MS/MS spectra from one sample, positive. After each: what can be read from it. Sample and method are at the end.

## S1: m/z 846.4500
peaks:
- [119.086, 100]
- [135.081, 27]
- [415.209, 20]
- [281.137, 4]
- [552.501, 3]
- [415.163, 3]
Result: Low-mass fragments fit 135.081 C9H11O+, 119.086 C9H11+. Retention time: 290 s.

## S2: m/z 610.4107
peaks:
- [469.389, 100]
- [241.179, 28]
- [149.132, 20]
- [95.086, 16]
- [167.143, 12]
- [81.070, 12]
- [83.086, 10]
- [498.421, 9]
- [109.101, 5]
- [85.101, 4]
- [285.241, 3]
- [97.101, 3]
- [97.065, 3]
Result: Low-mass fragments fit 167.143 C11H19O+, 149.132 C11H17+, 109.101 C8H13+, 95.086 C7H11+, 83.086 C6H11+, 81.070 C6H9+. Retention time: 318 s.

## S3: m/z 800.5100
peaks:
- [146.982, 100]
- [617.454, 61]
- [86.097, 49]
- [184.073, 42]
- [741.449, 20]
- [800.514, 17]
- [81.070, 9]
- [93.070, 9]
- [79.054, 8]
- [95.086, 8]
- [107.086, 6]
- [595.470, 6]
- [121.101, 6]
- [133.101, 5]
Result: Low-mass fragments fit 133.101 C10H13+, 121.101 C9H13+, 107.086 C8H11+, 95.086 C7H11+, 93.070 C7H9+, 86.097 C5H12N+, 81.070 C6H9+, 79.054 C6H7+. Retention time: 325 s.

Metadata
Source: Cucumis melo
MS platform: Q Exactive
Run details: material: leaf 4; treatment: Pseudomonas 1606
Data set: bacterized plants
MassIVE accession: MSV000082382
